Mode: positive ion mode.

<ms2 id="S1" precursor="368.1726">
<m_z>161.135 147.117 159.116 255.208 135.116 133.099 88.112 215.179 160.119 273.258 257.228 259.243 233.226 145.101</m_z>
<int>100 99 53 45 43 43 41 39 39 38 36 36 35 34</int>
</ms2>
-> Small ions: 159.116 C12H15+, 147.117 C11H15+, 145.101 C11H13+, 135.116 C10H15+, 88.112 C5H14N+. No confident formula. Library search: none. tR 644 s.

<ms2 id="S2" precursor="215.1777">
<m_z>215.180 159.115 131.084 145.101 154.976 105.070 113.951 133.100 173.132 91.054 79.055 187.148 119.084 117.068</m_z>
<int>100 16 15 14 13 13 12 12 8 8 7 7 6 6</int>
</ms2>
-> Ion formula C16H23+; adduct and structure open. tR 656 s.

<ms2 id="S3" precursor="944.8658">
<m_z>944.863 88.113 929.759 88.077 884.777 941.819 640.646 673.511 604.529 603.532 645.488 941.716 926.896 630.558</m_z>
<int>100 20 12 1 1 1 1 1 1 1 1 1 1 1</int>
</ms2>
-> Tentative composition C60H114NO6+. A better scan would help confirm this. Confidence 0.74. tR 627 s.

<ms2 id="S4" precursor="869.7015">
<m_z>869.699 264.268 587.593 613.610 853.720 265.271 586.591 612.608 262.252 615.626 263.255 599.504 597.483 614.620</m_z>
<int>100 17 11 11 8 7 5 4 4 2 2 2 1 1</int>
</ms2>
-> Ion formula C53H98KO6+; adduct and structure open. This ion alone may not settle the call. tR 623 s.

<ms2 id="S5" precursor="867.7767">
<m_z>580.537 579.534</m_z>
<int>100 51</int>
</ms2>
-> Ion formula C55H104NaO5+; adduct and structure open. This ion alone may not settle the call. tR 660 s.

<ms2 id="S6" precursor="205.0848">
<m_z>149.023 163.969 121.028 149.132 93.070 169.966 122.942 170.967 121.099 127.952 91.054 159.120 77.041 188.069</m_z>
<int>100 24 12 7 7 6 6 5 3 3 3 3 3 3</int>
<label>"C8H5O3+ (loss of C4H8)" "" "C7H5O2+ (loss of C5H8O)" "" "C7H9+ (loss of C5H4O3)" "" "" "" "" "" "" "" "" ""</label>
</ms2>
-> [M+H-H2O]+ of C12H14O4; probably Monobutyl phthalate, CCCCOC(=O)c1ccccc1C(=O)O or a near isomer. Likely class: Benzene and substituted derivatives. Confidence 0.82. tR 666 s.
Candidates for C12H14O4 [M+H-H2O]+, with the chance of each: 39% Monobutyl phthalate, CCCCOC(=O)c1ccccc1C(=O)O; 61% not listed

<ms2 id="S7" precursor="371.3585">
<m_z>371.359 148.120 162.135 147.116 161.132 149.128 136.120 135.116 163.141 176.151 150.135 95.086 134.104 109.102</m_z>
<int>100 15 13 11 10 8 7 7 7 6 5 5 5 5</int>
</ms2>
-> Tentative composition C27H45+. The selected precursor is its M+2 isotope peak. tR 653 s.

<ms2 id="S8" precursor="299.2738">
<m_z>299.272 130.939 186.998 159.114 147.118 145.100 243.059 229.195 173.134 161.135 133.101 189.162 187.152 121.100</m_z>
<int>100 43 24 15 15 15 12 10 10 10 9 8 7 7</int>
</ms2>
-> Small ions: 147.118 C11H15+, 133.101 C10H13+. No confident formula. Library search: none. tR 658 s.

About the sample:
Organism or sample type: Homo sapiens
Study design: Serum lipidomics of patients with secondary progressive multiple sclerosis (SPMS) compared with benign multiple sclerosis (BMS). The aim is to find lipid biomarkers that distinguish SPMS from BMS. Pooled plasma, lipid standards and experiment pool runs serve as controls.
Preparation in this study: Serum lipid extraction.
Clinical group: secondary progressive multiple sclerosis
Material: serum
Method: LC-QTOF positive mode
Dataset: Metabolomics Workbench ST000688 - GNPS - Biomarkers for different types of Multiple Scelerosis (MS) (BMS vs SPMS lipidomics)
